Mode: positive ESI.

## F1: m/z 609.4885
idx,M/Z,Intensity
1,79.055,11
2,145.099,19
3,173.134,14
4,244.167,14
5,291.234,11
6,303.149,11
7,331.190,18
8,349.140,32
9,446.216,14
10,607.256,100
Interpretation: Ion formula probably C40H65O4+. Some main peaks are unassigned, so the spectrum may be mixed. Observed at 8.6 min.

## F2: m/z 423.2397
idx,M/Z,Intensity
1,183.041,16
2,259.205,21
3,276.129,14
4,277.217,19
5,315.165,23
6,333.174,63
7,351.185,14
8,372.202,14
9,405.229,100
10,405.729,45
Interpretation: Ion formula probably C24H31N4O3+. Estimated probability 0.59. Observed at 8.7 min.
Assigned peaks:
  259.205 C18H27O+
  333.174 C22H23NO2+•
  405.229 C24H29N4O2+

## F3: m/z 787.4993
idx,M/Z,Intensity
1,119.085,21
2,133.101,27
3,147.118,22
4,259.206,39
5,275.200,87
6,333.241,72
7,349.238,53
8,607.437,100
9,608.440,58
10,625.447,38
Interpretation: Neutral losses: C6H10O5 to 625.447, C6H12O6 to 607.437. By mass alone: 133.101 C10H13+. Observed at 8.9 min.

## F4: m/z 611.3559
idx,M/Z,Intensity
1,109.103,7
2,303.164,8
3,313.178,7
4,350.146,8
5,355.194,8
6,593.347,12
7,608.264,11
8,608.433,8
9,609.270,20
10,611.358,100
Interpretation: Neutral losses: H2O to 593.347. Observed at 9.2 min.

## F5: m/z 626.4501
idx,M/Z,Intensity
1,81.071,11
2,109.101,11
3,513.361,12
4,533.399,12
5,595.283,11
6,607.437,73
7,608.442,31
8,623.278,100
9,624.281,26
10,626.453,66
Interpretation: By mass alone: 109.101 C8H13+. Observed at 9.2 min.

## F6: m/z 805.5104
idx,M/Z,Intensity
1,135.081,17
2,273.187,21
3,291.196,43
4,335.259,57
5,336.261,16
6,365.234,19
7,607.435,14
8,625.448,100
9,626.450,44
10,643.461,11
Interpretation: Neutral losses: C6H12O6 to 625.448. By mass alone: 135.081 C9H11O+. Observed at 9.3 min.

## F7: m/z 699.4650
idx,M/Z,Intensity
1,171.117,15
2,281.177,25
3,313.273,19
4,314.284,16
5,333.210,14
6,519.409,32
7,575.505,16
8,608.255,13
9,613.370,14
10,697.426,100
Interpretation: By mass alone: 171.117 C13H15+. Observed at 9.3 min.

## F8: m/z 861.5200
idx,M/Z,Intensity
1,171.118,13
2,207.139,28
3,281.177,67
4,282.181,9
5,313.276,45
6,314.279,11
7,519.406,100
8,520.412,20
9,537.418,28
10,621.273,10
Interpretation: By mass alone: 171.118 C13H15+. Observed at 9.3 min.

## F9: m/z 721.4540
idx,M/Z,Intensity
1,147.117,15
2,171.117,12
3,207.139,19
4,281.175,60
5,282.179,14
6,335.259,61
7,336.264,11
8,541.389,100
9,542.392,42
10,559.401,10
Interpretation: Neutral losses: C6H10O5 to 559.401, C6H12O6 to 541.389. By mass alone: 171.117 C13H15+, 147.117 C11H15+. Observed at 9.3 min.

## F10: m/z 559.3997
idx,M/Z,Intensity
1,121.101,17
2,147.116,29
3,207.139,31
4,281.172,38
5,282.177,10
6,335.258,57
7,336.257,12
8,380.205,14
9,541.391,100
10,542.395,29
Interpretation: The ion is C34H55O6+. A better scan would help confirm this. Estimated probability 0.95. Observed at 9.3 min.
Assigned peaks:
  121.101 C9H13+
  147.116 C11H15+
  207.139 C13H19O2+
  335.258 C21H35O3+
  541.391 C34H53O5+

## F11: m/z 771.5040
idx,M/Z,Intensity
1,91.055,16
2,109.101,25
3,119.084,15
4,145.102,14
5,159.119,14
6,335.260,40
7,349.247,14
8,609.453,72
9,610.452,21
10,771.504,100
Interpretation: By mass alone: 109.101 C8H13+, 91.055 C7H7+. Observed at 9.6 min.

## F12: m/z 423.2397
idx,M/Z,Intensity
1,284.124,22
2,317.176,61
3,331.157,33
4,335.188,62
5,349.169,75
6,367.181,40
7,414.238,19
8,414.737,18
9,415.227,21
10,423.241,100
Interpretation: No annotation. Observed at 9.6 min.

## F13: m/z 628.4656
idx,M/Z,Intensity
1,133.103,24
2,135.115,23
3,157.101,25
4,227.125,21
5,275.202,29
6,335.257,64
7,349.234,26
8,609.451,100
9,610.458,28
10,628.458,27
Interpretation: Ion formula probably C39H63O6+. The selected precursor is its M+1 isotope peak. Observed at 9.6 min.

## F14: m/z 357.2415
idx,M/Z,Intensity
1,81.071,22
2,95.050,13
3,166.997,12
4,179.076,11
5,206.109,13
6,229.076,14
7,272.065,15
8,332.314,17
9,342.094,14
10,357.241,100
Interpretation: The ion is C21H34NaO3+. This ion alone may not settle the call. Observed at 9.6 min.

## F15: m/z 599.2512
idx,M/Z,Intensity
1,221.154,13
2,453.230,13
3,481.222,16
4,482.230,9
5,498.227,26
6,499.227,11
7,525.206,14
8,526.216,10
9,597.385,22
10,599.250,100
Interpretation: Not annotated. Observed at 9.7 min.

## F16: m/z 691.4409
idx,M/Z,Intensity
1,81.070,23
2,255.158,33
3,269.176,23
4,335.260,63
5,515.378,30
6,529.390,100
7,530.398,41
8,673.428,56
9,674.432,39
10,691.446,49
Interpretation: Ion formula probably C39H63O10+. A better scan would help confirm this. Observed at 9.8 min.

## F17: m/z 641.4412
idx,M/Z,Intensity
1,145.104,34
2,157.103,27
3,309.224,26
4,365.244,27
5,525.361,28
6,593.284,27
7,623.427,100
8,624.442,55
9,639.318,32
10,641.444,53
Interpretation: Ion formula probably C39H61O7+. A better scan would help confirm this. Observed at 9.8 min.

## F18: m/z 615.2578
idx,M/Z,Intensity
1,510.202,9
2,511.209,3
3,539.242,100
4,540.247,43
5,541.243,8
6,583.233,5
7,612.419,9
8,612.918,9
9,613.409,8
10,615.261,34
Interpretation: Ion formula probably C34H40NaO9+. Estimated probability 0.66. Observed at 9.8 min.
Candidates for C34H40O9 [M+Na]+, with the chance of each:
  COc1cc(CC2CC#CC3CCCC34CCC(C4)Oc3cc(cc(O)c3O)C3CC(OC(=O)CO)CC2O3)ccc1O (in silico) (17%)
  other (83%)
Assigned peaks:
  583.233 C33H36NaO8+
  615.261 C34H40NaO9+ precursor

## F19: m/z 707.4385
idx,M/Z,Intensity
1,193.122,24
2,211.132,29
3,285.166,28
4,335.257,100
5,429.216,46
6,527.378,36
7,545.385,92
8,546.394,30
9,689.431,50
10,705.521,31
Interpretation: Ion formula probably C39H63O11+. Estimated probability 0.57. Observed at 10.0 min.
Assigned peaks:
  193.122 C12H17O2+
  211.132 C12H19O3+
  335.257 C21H35O3+
  527.378 C26H55O10+
  545.385 C33H53O6+
  546.394 C33H54O6+•

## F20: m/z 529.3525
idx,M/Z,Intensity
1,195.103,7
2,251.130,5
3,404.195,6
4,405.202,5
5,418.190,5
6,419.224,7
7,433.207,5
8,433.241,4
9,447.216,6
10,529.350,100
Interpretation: Ion formula probably C30H50NaO6+. A better scan would help confirm this. Observed at 10.1 min.

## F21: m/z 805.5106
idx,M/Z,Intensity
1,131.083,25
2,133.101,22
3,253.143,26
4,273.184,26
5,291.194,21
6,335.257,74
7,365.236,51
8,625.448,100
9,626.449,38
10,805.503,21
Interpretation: Neutral losses: C6H12O6 to 625.448. By mass alone: 133.101 C10H13+. Observed at 10.2 min.

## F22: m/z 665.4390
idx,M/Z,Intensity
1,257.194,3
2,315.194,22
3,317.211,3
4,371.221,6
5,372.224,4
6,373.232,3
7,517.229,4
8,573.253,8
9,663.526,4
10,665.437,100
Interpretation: No confident match or formula. Observed at 10.2 min.

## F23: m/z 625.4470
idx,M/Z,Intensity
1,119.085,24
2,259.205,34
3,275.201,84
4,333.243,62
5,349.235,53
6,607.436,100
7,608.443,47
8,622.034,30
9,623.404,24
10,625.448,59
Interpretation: Ion formula probably C39H61O6+. Estimated probability 0.89. Observed at 10.3 min.
Assigned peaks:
  119.085 C9H11+
  259.205 C18H27O+
  275.201 C18H27O2+
  333.243 C21H33O3+
  607.436 C39H59O5+
  608.443 C39H60O5+•
  625.448 C39H61O6+ precursor

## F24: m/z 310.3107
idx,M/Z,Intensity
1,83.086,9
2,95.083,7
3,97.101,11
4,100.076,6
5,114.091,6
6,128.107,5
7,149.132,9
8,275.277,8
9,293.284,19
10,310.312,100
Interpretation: Likely the lipid FA 20:1 amide (C20H39NO, [M+H]+). Estimated probability 0.75. Observed at 10.4 min.
Assigned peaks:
  83.086 C6H11+
  97.101 C7H13+
  100.076 C5H10NO+
  114.091 C6H12NO+
  128.107 C7H14NO+
  149.132 C11H17+
  293.284 C20H37O+
  310.312 C20H40NO+ precursor

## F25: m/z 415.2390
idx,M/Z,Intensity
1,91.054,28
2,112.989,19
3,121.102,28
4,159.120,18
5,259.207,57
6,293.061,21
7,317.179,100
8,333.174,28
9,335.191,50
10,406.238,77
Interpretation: By mass alone: 91.054 C7H7+. Observed at 10.4 min.

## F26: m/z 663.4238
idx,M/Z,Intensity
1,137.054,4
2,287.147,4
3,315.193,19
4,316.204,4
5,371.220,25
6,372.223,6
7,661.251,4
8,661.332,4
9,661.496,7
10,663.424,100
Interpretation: Ion formula probably C39H60NaO7+. Observed at 10.5 min.

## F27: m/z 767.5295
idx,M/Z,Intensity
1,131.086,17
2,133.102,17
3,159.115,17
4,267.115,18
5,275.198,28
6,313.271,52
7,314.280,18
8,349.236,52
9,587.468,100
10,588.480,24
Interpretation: Neutral losses: C6H12O6 to 587.468. By mass alone: 131.086 C10H11+. Observed at 10.5 min.

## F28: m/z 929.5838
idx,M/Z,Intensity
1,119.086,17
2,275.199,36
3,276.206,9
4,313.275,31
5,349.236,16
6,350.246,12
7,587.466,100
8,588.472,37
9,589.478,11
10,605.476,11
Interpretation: Neutral losses: C12H20O10 to 605.476. By mass alone: 119.086 C9H11+. Observed at 10.5 min.

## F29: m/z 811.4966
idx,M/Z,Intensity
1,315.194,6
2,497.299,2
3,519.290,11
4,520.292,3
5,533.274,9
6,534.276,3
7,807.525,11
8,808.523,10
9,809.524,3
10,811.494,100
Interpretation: Ion formula probably C45H72NaO11+. A better scan would help confirm this. Observed at 10.6 min.

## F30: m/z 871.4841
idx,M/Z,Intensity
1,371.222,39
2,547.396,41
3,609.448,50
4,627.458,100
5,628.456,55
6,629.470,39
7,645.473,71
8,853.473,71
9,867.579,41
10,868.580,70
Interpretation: Neutral losses: H2O to 853.473. Observed at 10.6 min.

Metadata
Species: Citrus sinensis
Acquired on: maXis 4G
Preparation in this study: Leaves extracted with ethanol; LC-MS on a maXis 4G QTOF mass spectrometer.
Material: leaf
Method: maXis 4G LC-MS
Extract: ethanol
Title: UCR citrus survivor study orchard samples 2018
